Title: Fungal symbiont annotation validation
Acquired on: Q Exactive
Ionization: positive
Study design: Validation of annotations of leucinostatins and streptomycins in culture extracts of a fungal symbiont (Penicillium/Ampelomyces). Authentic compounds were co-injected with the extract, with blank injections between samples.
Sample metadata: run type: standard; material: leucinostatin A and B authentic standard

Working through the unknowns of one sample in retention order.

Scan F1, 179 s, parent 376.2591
Abundant, 40-100% at m/z 376.259 [precursor].
Less abundant, 10-40% at m/z 209.128 [C11H17N2O2+], 302.186 [C17H24N3O2+ (C4H10O lost)].
Low abundance, 0-10% at m/z 125.071 [C6H9N2O+], 126.055 [C6H8NO2+], 218.129 [C12H16N3O+], 219.113 [C12H15N2O2+], 275.175 [C16H23N2O2+], 292.202 [C16H26N3O2+ (C5H8O lost)], 293.185 [C16H25N2O3+ (C5H9N lost)].
Best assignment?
[M+H]+ of C21H33N3O3; a weak lead is CC(C)(C)C(=O)Nc1cc(NC(=O)C(C)(C)C)cc(NC(=O)C(C)(C)C)c1 or something close to it. Likely class: Benzene and substituted derivatives. Confidence 0.52.
Chance of each structure for C21H33N3O3 [M+H]+: CC(C)(C)C(=O)Nc1cc(NC(=O)C(C)(C)C)cc(NC(=O)C(C)(C)C)c1, p=0.41; other, p=0.59

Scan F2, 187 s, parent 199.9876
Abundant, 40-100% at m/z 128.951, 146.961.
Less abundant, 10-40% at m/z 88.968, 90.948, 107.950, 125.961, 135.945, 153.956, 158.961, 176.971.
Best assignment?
Reads as inorganic or metal-containing ion. Confidence 0.80.

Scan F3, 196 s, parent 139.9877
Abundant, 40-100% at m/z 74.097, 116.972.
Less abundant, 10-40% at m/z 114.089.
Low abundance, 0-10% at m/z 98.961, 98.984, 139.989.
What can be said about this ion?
Reads as inorganic or metal-containing ion. A better scan would help confirm this. Confidence 0.78.

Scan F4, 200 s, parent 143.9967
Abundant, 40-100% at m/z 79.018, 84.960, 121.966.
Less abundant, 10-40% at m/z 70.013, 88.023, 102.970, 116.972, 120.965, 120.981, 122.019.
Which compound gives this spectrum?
Reads as inorganic or metal-containing ion. A better scan would help confirm this. Confidence 0.78.

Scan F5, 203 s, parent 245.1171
Abundant, 40-100% at m/z 107.085 [C8H11+], 221.081.
Less abundant, 10-40% at m/z 79.054 [C6H7+], 135.080 [C9H11O+], 203.070 [C12H11O3+ (C3H6 lost)], 245.117 [precursor].
Low abundance, 0-10% at m/z 91.054 [C7H7+], 105.070 [C8H9+], 177.091 [C11H13O2+ (C4H4O lost)], 203.106 [C13H15O2+ (C2H2O lost)].
Identity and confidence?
C15H17O3+; most likely C15H16O3 as [M+H]+. No structure assigned. Confidence 0.81.

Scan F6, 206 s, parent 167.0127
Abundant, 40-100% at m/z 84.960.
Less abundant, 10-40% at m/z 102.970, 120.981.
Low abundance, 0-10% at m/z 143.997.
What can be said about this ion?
Reads as inorganic or metal-containing ion. Confidence 0.80.

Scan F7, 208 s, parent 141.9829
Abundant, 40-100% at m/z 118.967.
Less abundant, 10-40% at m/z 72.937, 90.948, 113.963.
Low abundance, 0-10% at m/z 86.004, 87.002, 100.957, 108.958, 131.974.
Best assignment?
Reads as inorganic or metal-containing ion. Confidence 0.80.

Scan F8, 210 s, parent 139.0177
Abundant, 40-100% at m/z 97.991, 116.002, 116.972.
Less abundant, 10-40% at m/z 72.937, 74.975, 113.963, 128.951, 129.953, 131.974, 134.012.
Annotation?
Reads as inorganic or metal-containing ion. Confidence 0.80.

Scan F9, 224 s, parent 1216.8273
Abundant, 40-100% at m/z 194.154 [C12H20NO+], 222.149 [C13H20NO2+].
Less abundant, 10-40% at m/z 84.081 [C5H10N+], 111.080 [C7H11O+], 631.407.
Low abundance, 0-10% at m/z 546.353, 564.365, 649.418.
Annotation?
C62H110N11O13+; most likely C62H109N11O13 as [M+H]+. No structure assigned. Confidence 0.86.
Chance of each structure for C62H109N11O13 [M+H]+: CCC(=O)CC(O)CC(C)CC(NC(=O)C1CC(C)CN1C(=O)C=CC(C)CC)C(=O)NC(C(=O)NC(C)(C)C(=O)NC(CC(C)C)C(=O)NC(CC(C)C)C(=O)NC(C)(C)C(=O)NC(C)(C)C(=O)NCCC(=O)N1CCN(C)CC1)C(O)C(C)C (in silico), p=0.13; other, p=0.87

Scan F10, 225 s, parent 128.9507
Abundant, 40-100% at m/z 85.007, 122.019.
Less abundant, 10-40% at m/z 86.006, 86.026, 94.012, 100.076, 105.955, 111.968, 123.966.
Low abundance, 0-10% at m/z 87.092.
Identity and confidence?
Unknown.

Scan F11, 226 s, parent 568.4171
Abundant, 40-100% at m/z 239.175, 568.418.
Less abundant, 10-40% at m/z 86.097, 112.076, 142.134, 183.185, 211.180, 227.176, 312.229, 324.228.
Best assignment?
Not annotated.

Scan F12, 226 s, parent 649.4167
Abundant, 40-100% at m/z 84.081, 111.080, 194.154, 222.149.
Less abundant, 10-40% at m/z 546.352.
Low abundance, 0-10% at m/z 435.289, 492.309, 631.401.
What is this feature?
Formula candidates: C34H57N4O8+, score 0.20.

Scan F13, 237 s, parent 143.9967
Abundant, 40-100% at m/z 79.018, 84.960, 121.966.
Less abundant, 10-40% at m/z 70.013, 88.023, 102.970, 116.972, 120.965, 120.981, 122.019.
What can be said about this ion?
Reads as inorganic or metal-containing ion. A better scan would help confirm this. Confidence 0.78.

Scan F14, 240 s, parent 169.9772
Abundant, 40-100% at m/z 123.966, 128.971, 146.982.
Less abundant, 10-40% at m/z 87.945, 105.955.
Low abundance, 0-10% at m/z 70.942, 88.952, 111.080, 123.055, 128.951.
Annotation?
Reads as inorganic or metal-containing ion. Confidence 0.80.

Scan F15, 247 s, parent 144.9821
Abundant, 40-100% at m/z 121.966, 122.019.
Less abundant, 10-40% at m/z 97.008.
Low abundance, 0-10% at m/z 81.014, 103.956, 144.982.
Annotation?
Reads as inorganic or metal-containing ion. A better scan would help confirm this. Confidence 0.78.

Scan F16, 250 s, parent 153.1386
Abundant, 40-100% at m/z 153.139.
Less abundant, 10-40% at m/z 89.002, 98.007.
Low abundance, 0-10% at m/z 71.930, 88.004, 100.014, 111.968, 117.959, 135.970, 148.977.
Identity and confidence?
Best ion formula, uncertain: C9H17N2+. The call may need more than this one scan.

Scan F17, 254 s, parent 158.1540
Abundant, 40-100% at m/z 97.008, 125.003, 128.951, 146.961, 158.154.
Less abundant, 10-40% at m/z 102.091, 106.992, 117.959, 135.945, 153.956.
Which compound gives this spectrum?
Best ion formula, uncertain: C9H20NO+. Some main peaks are unassigned, so the spectrum may be mixed.

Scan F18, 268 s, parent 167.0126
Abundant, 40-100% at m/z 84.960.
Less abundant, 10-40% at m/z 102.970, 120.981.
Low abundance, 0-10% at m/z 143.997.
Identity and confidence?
Reads as inorganic or metal-containing ion. Confidence 0.80.

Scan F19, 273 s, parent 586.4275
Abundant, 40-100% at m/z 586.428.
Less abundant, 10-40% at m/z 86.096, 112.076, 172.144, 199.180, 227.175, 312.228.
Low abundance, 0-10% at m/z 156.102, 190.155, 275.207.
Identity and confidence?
No confident match or formula.

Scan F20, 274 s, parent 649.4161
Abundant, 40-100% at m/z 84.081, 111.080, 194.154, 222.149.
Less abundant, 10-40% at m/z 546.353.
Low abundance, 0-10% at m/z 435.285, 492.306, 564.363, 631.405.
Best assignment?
Formula candidates: C34H57N4O8+, score 0.62. Top candidate: [M+H]+ of C34H56N4O8. Assuming C34H57N4O8+: main product ions: 631.405 C34H55N4O7+, 564.363 C30H50N3O7+, 546.353 C30H48N3O6+, 435.285 C24H39N2O5+, 222.149 C13H20NO2+, 194.154 C12H20NO+, 111.080 C7H11O+, 84.081 C5H10N+.

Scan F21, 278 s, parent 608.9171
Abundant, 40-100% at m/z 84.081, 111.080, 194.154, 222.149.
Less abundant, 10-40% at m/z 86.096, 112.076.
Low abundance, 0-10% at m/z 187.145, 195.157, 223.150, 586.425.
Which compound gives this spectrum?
Unknown.

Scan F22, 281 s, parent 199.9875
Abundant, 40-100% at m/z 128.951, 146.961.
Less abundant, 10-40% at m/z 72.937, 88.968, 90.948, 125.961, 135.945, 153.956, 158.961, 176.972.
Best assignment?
Reads as inorganic or metal-containing ion. Confidence 0.80.

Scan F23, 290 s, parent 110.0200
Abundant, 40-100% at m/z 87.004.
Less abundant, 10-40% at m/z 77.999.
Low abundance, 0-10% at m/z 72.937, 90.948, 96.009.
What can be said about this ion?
Reads as magnesium adduct ion (MgC2H4N3O+). Confidence 0.92.

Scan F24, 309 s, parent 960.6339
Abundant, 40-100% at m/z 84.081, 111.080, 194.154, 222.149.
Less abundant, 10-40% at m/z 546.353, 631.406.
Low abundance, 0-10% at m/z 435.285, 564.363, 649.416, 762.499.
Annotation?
No annotation.

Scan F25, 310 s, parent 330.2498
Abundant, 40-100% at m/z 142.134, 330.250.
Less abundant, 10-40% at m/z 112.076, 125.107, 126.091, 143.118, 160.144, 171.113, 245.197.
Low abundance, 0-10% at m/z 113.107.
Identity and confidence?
Unassigned.

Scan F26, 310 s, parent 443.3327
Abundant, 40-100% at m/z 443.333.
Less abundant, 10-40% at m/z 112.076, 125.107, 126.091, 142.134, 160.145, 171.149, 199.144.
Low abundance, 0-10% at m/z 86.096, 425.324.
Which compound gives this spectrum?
No annotation.

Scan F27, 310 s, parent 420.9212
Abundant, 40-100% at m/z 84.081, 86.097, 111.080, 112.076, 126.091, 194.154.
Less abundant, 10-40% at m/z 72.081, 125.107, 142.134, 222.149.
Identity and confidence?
Unassigned.

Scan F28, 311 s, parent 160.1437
Abundant, 40-100% at m/z 100.076 [C5H10NO+ (C2H8N2 lost)], 142.134 [C7H16N3+ (H2O lost)].
Less abundant, 10-40% at m/z 72.081 [C4H10N+ (C3H8N2O lost)], 112.076, 113.107 [C6H13N2+ (CH5NO lost)], 114.091 [C6H12NO+ (CH6N2 lost)], 129.102 [C6H13N2O+ (CH5N lost)].
Low abundance, 0-10% at m/z 125.107 [C7H13N2+ (H2O + NH3 lost)], 126.091, 143.118 [C7H15N2O+ (NH3 lost)].
What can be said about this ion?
C7H18N3O+; most likely C7H17N3O as [M+H]+. No structure assigned. Confidence 0.78.

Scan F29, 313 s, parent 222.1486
Abundant, 40-100% at m/z 84.081 [C5H10N+], 111.080 [C7H11O+].
Less abundant, 10-40% at m/z 194.154 [C12H20NO+ (CO lost)].
Low abundance, 0-10% at m/z 93.070.
Which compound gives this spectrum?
Best ion formula, uncertain: C13H20NO2+. May be an in-source fragment. Confidence 0.68.

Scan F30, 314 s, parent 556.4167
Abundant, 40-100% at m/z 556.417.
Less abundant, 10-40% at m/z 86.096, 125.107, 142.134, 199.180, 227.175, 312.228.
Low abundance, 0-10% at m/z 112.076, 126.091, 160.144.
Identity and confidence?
Unassigned.
